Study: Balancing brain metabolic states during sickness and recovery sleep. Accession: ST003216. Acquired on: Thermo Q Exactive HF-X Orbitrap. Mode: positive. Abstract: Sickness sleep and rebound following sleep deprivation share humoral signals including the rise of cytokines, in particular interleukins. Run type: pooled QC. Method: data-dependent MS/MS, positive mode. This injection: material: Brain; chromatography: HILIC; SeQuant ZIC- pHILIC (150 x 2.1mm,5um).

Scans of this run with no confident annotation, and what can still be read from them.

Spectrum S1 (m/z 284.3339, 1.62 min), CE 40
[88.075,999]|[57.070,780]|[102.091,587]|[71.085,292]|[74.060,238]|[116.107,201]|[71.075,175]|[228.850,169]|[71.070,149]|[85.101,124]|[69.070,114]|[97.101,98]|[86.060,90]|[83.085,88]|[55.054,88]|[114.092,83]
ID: Small ions: 83.085 C6H11+, 74.060 C3H8NO+, 71.085 C5H11+, 69.070 C5H9+, 57.070 C4H9+, 55.054 C4H7+. No confident formula. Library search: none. The spectrum may be mixed.

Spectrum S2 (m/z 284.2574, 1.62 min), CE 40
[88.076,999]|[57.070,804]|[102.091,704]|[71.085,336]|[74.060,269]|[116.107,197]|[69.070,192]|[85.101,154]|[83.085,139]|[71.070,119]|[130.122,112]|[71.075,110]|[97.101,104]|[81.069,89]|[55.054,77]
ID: Formula candidates: C17H34NO2+ 0.61. The first would be C17H33NO2 as [M+H]+. Assuming C17H34NO2+: main product ions: 130.122 C7H16NO+, 116.107 C6H14NO+, 102.091 C5H12NO+, 97.101 C7H13+, 88.076 C4H10NO+, 85.101 C6H13+, 83.085 C6H11+, 81.069 C6H9+, 74.060 C3H8NO+, 71.085 C5H11+, 69.070 C5H9+, 57.070 C4H9+, 55.054 C4H7+. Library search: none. The spectrum may be mixed.

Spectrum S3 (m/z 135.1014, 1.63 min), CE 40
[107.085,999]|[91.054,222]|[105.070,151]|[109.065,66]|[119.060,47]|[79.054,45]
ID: The ion is C6H15O3+. This ion alone may not settle the call. Much of the strong signal is not assigned to this ion. The spectrum may be mixed.

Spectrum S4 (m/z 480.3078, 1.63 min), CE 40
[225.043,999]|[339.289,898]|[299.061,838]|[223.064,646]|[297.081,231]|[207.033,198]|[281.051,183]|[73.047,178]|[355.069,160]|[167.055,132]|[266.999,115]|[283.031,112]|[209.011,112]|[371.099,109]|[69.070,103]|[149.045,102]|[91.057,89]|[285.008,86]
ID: Losses from the precursor: C2H8NO4P to 339.289. Small ions: 149.045 C5H9O5+, 69.070 C5H9+. No confident formula. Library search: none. The spectrum may be mixed.

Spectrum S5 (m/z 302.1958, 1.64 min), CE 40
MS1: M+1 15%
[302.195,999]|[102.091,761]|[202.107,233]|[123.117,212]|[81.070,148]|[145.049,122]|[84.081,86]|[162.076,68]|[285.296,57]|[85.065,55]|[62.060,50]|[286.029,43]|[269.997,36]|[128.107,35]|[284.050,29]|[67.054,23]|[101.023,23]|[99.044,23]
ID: Tentatively CC1(C)CC(OC(=O)CCC(=O)O)CC(C)(C)N1CCO or a related isomer (C15H27NO5, [M+H]+).
Structure candidates for C15H27NO5 [M+H]+, most likely first: CC1(C)CC(O)CC(C)(C)N1CCOC(=O)CCC(=O)O (0.30) | CC1(C)CC(OC(=O)CCC(=O)O)CC(C)(C)N1CCO (0.30) | none of these (0.40)
Assigned peaks: m/z 62.060 C2H8NO+ | m/z 81.070 C6H9+ | m/z 84.081 C5H10N+ | m/z 85.065 C5H9O+ | m/z 102.091 C5H12NO+ | m/z 123.117 C9H15+ | m/z 128.107 C7H14NO+ | m/z 145.049 C6H9O4+ | m/z 162.076 C6H12NO4+ | m/z 202.107 C9H16NO4+ | m/z 302.195 precursor

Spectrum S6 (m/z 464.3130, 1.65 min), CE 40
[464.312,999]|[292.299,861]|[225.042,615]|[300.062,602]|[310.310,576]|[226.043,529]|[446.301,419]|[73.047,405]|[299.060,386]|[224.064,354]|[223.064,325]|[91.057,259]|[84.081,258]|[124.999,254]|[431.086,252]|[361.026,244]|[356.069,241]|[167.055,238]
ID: The ion is C23H47NO6P+. A better scan would help confirm this. The spectrum may be mixed.

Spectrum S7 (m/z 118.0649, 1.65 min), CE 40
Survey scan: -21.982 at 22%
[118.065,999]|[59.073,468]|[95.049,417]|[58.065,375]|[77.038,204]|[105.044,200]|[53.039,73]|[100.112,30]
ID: The ion is C8H8N+.

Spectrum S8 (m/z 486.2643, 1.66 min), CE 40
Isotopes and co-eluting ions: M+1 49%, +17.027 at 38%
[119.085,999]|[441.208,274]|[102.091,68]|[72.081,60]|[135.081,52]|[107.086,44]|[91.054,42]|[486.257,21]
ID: Small ions: 119.085 C9H11+, 102.091 C5H12NO+, 72.081 C4H10N+. No confident formula. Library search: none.

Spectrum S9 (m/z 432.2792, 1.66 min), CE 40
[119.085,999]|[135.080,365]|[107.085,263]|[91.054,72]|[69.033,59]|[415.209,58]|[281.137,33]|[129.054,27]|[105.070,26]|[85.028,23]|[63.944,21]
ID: Small ions: 135.080 C9H11O+, 119.085 C9H11+, 107.085 C8H11+, 91.054 C7H7+, 69.033 C4H5O+. No confident formula. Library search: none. The spectrum may be mixed.

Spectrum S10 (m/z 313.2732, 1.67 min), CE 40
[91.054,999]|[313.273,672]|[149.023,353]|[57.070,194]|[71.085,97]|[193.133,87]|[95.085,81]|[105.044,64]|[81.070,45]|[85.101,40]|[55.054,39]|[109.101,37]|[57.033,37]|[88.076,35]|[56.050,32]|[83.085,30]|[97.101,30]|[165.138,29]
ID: Tentatively the lipid MG 16:0 (C19H38O4, [M+H-H2O]+).
Assigned peaks: m/z 57.070 C4H9+ | m/z 71.085 C5H11+ | m/z 81.070 C6H9+ | m/z 85.101 C6H13+ | m/z 91.054 C7H7+ | m/z 95.085 C7H11+ | m/z 313.273 precursor

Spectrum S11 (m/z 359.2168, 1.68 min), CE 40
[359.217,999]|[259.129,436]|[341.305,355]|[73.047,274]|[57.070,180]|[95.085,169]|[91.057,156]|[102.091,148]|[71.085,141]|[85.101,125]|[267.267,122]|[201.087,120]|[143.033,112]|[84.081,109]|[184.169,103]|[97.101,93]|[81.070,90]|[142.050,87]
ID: Small ions: 142.050 C6H8NO3+, 102.091 C5H12NO+, 97.101 C7H13+, 95.085 C7H11+, 85.101 C6H13+, 84.081 C5H10N+, 81.070 C6H9+, 71.085 C5H11+, 57.070 C4H9+. Often a marker: 84.081 (lysine or pipecolate immonium); isomers are possible. No confident formula. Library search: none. The spectrum may be mixed.

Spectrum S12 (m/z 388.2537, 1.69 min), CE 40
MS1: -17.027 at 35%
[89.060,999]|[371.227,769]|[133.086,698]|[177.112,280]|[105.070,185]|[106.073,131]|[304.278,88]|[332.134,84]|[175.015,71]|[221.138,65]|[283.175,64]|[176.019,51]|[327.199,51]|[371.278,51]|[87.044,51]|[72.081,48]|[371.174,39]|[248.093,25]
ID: Likely Octaethylene glycol, OCCOCCOCCOCCOCCOCCOCCOCCO (C16H34O9, [M+NH4]+). Likely class: Organooxygen compounds.
Structure candidates for C16H34O9 [M+NH4]+, most likely first: Octaethylene glycol, OCCOCCOCCOCCOCCOCCOCCOCCO (0.90) | none of these (0.10)
Assigned peaks: m/z 87.044 C4H7O2+ | m/z 89.060 C4H9O2+ from *CCOCCO | m/z 105.070 C8H9+ | m/z 133.086 C6H13O3+ from *CCOCCOCCO | m/z 177.112 C8H17O4+ from *CCOCCOCCOCCO | m/z 283.175 C12H27O7+ from *OCCOCCOCCOCCOCCOCCO | m/z 371.227 C16H35O9+ (NH3 lost)

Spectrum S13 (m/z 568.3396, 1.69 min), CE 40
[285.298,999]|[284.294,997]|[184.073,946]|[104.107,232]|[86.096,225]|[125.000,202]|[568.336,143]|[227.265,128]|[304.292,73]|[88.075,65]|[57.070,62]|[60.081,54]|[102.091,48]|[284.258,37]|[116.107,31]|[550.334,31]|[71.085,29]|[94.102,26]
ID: Tentative composition C30H51NO7P+. This spectrum alone may not be enough to confirm it. The spectrum may be mixed.
Assigned peaks: m/z 57.070 C4H9+ | m/z 60.081 C3H10N+ | m/z 86.096 C5H12N+ | m/z 88.075 C4H10NO+ | m/z 102.091 C5H12NO+ | m/z 104.107 C5H14NO+ | m/z 125.000 C2H6O4P+ | m/z 184.073 C5H15NO4P+ | m/z 284.294 C18H38NO+ | m/z 568.336 precursor

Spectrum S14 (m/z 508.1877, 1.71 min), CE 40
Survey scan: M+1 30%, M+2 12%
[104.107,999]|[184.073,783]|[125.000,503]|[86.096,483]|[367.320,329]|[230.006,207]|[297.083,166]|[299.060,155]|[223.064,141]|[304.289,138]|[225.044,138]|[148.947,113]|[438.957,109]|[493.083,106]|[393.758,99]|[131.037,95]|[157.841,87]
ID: Small ions: 104.107 C5H14NO+, 86.096 C5H12N+. Often a marker: 104.107 (choline); isomers are possible. No confident formula. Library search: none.

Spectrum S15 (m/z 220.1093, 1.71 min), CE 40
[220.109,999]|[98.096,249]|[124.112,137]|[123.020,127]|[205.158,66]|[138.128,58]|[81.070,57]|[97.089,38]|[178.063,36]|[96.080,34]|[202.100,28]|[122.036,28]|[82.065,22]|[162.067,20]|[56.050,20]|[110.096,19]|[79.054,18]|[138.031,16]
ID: Losses from the precursor: C3H6 to 178.063. Small ions: 138.128 C9H16N+, 124.112 C8H14N+, 110.096 C7H12N+, 98.096 C6H12N+, 96.080 C6H10N+, 82.065 C5H8N+, 81.070 C6H9+, 79.054 C6H7+, 56.050 C3H6N+. Formula candidates: C9H19NO3P+ 0.10. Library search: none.

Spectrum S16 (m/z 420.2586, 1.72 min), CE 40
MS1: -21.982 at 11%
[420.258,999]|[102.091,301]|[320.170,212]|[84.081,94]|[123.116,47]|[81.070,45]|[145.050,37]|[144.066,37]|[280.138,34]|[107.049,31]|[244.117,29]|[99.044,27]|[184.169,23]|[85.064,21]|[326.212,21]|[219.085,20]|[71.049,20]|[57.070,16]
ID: Likely formula C20H37NO8 ([M+H]+, ion C20H38NO8+).
Assigned peaks: m/z 57.070 C4H9+ | m/z 71.049 C4H7O+ | m/z 81.070 C6H9+ | m/z 84.081 C5H10N+ | m/z 85.064 C5H9O+ | m/z 99.044 C5H7O2+ | m/z 102.091 C5H12NO+ | m/z 107.049 C7H7O+ | m/z 123.116 C9H15+ | m/z 144.066 C6H10NO3+ | m/z 145.050 C6H9O4+ | m/z 184.169 C11H22NO+ | m/z 244.117 C11H18NO5+ | m/z 280.138 C11H22NO7+ | m/z 320.170 C14H26NO7+ | m/z 420.258 precursor

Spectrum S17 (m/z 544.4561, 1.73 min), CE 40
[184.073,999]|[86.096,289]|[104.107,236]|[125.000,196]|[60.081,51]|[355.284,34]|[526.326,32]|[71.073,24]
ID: Small ions: 104.107 C5H14NO+, 86.096 C5H12N+, 60.081 C3H10N+. Often a marker: 104.107 (choline); isomers are possible. No confident formula. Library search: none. The spectrum may be mixed.

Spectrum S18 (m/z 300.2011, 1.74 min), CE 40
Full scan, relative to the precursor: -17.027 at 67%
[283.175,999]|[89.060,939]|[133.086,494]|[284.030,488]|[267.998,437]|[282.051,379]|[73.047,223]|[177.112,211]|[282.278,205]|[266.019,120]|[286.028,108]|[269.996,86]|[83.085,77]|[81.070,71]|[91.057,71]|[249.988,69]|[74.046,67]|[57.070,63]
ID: Tentatively Hexaethylene glycol, OCCOCCOCCOCCOCCOCCO (C12H26O7, [M+NH4]+). A better scan would help confirm this.
Structure candidates for C12H26O7 [M+NH4]+, most likely first: Hexaethylene glycol, OCCOCCOCCOCCOCCOCCO (0.68) | none of these (0.32)
Assigned peaks: m/z 57.070 C4H9+ | m/z 81.070 C6H9+ | m/z 83.085 C6H11+ | m/z 89.060 C4H9O2+ | m/z 133.086 C6H13O3+ | m/z 283.175 C12H27O7+ (NH3 lost)

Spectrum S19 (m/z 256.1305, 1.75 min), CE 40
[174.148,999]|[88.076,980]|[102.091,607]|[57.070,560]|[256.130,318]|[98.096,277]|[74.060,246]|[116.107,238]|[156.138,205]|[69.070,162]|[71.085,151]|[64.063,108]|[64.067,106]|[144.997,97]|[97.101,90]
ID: Small ions: 174.148 C9H20NO2+, 156.138 C9H18NO+, 116.107 C6H14NO+, 102.091 C5H12NO+, 98.096 C6H12N+, 97.101 C7H13+, 88.076 C4H10NO+, 74.060 C3H8NO+, 71.085 C5H11+, 69.070 C5H9+, 57.070 C4H9+. Formula candidates: C9H23NO5P+ 0.33. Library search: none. The spectrum may be mixed.

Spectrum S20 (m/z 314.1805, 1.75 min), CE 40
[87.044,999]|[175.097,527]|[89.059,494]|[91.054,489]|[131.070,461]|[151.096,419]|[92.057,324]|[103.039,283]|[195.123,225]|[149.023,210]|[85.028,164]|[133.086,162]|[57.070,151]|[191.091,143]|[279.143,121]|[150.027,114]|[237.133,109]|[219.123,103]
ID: Tentative composition C12H28NO8+.
Assigned peaks: m/z 57.070 C4H9+ | m/z 85.028 C4H5O2+ | m/z 87.044 C4H7O2+ | m/z 89.059 C4H9O2+ | m/z 91.054 C7H7+ | m/z 103.039 C4H7O3+ | m/z 131.070 C6H11O3+ | m/z 133.086 C6H13O3+ | m/z 149.023 C8H5O3+ | m/z 151.096 C6H15O4+ | m/z 195.123 C8H19O5+ | m/z 219.123 C10H19O5+ (C2H9NO3 lost) | m/z 237.133 C10H21O6+ (C2H7NO2 lost) | m/z 279.143 C12H23O7+ (H2O + NH3 lost)

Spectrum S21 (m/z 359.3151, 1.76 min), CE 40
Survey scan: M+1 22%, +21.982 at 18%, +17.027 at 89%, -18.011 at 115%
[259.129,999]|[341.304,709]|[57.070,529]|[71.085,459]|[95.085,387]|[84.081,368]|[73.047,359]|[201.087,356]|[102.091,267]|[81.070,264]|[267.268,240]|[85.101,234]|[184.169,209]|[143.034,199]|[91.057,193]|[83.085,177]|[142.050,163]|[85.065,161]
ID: Losses from the precursor: H2O to 341.304. Small ions: 143.034 C6H7O4+, 142.050 C6H8NO3+, 102.091 C5H12NO+, 95.085 C7H11+, 85.101 C6H13+, 85.065 C5H9O+, 84.081 C5H10N+, 83.085 C6H11+, 81.070 C6H9+, 71.085 C5H11+, 57.070 C4H9+. Often a marker: 84.081 (lysine or pipecolate immonium); isomers are possible. No confident formula. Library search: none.

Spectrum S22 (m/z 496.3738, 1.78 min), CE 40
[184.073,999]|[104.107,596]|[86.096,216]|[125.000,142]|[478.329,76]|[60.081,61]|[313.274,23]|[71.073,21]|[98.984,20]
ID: Tentatively the lipid LPC O-17:0 (C25H54NO6P, [M+H]+). The spectrum may be mixed.
Assigned peaks: m/z 60.081 C3H10N+ | m/z 86.096 C5H12N+ | m/z 104.107 C5H14NO+ | m/z 125.000 C2H6O4P+ | m/z 184.073 C5H15NO4P+

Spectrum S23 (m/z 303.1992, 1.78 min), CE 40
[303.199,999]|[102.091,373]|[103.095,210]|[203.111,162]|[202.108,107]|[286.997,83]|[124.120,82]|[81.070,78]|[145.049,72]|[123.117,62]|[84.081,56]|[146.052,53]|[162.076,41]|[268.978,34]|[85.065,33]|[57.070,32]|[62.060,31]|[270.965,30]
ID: Tentatively CC1(C)CC(OC(=O)CCC(=O)O)CC(C)(C)N1CCO (C15H27NO5, [M+H]+). The selected precursor is its M+1 isotope peak.

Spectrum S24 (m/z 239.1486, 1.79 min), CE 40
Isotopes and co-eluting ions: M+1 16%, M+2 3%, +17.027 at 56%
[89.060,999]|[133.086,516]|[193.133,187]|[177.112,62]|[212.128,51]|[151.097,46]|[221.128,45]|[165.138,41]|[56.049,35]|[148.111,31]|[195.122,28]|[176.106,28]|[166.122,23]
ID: Likely pentaethylene glycol, OCCOCCOCCOCCOCCO (C10H22O6, [M+H]+). Likely class: Organooxygen compounds.
Structure candidates for C10H22O6 [M+H]+, most likely first: pentaethylene glycol, OCCOCCOCCOCCOCCO (0.87) | none of these (0.13)
Assigned peaks: m/z 89.060 C4H9O2+ from *CCOCCO | m/z 133.086 C6H13O3+ from *CCOCCOCCO | m/z 151.097 C6H15O4+ from *OCCOCCOCCO | m/z 177.112 C8H17O4+ from *CCOCCOCCOCCO

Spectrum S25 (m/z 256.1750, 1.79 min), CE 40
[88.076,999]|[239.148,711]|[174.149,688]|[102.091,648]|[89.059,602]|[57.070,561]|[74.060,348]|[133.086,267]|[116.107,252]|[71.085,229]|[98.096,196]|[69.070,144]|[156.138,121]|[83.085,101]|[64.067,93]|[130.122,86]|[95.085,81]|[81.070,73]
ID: Tentative composition C10H26NO6+. The spectrum may be mixed.
Assigned peaks: m/z 57.070 C4H9+ | m/z 69.070 C5H9+ | m/z 71.085 C5H11+ | m/z 81.070 C6H9+ | m/z 83.085 C6H11+ | m/z 89.059 C4H9O2+ | m/z 95.085 C7H11+ | m/z 133.086 C6H13O3+ | m/z 156.138 C9H18NO+ | m/z 174.149 C9H20NO2+ (CH6O4 lost) | m/z 239.148 C10H23O6+ (NH3 lost)
